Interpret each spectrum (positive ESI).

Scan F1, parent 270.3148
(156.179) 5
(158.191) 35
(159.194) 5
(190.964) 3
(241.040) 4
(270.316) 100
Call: Ion formula C18H40N+; adduct and structure open. This scan alone may not settle the call. RT 5.5 min.

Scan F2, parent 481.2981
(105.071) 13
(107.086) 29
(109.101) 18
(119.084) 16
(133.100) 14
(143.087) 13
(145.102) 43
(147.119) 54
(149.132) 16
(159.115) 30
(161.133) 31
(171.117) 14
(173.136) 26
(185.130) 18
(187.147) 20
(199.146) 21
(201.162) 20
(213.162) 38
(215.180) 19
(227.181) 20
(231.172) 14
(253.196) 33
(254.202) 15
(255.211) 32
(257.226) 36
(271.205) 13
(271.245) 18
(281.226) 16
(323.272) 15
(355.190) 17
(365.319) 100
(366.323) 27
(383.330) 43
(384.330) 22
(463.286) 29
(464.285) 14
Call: Best ion formula, uncertain: C27H45O5S+. This scan alone may not settle the call. RT 5.3 min.

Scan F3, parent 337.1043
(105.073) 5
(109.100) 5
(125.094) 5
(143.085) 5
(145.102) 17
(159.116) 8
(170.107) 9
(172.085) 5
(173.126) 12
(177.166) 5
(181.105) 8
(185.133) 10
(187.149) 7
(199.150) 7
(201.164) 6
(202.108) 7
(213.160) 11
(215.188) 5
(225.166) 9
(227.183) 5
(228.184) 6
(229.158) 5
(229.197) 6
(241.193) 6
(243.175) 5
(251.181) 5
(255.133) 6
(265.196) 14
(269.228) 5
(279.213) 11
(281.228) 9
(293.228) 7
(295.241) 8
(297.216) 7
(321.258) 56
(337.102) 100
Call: Fragments with one fitting formula: 159.116 C12H15+, 143.085 C11H11+. RT 5.5 min.

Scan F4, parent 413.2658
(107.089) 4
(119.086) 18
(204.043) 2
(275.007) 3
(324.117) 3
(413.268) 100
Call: Best ion formula, uncertain: C24H38NaO4+. RT 5.4 min.
Peak formulas, by exact mass: 119.086 C9H11+; 413.268 precursor

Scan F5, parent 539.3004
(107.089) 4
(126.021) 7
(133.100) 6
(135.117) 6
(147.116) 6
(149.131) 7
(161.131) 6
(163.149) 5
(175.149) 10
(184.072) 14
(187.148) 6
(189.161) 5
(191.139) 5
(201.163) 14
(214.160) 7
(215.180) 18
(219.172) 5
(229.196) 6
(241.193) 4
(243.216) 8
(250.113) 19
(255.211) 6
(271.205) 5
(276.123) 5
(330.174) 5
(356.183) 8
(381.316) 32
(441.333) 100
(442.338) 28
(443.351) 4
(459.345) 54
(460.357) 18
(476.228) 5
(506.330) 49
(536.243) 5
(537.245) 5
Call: C27H48NaO7S+; most likely C27H48O7S as [M+Na]+. No structure assigned. Class: Steroids and steroid derivatives. RT 5.3 min.
Peak formulas, by exact mass: 133.100 C10H13+; 135.117 C10H15+; 147.116 C11H15+; 161.131 C12H17+; 163.149 C12H19+; 184.072 C9H12O4+•; 187.148 C14H19+; 201.163 C15H21+; 215.180 C16H23+; 219.172 C13H24NaO+; 255.211 C19H27+; 271.205 C19H27O+; 441.333 C27H46NaO3+ (H2O4S lost); 443.351 C27H48NaO3+ (O4S lost); 459.345 C27H48NaO4+ (SO3 lost)

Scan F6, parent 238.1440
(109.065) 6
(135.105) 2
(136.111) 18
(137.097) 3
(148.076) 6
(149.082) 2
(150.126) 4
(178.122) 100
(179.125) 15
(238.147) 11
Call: C13H20NO3+; most likely C13H19NO3 as [M+H]+. No structure assigned. RT 4.6 min.
Peak formulas, by exact mass: 109.065 C7H9O+ (C6H11NO2 lost); 136.111 C9H14N+ (C4H6O3 lost); 148.076 C9H10NO+ (C4H10O2 lost); 178.122 C11H16NO+ (C2H4O2 lost)

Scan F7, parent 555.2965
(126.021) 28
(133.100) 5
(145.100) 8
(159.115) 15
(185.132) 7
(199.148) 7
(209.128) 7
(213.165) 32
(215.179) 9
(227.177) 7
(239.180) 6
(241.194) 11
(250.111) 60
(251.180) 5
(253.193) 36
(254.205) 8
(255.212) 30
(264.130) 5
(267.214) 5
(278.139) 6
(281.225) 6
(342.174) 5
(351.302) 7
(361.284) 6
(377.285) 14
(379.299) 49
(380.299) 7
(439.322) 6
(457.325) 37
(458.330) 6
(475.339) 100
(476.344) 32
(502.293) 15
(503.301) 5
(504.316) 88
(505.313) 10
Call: C27H48NaO8S+; most likely C27H48O8S as [M+Na]+. No structure assigned. RT 4.7 min.

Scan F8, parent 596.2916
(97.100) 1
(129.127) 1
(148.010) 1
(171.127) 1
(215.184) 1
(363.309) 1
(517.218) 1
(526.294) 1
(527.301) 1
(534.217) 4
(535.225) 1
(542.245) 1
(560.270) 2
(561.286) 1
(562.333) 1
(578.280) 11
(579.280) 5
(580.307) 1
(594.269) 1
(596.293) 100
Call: Losses from the precursor: H2O to 578.280, 2 H2O to 560.270. Fragments with one fitting formula: 129.127 C8H17O+. RT 4.8 min.

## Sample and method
MS platform: maXis
Method: positive ESI, C18, maXis qTOF
Material: deoxycholic acid standard
Run type: standard
Title: BileAcid - AnimalExtracts 88 positive
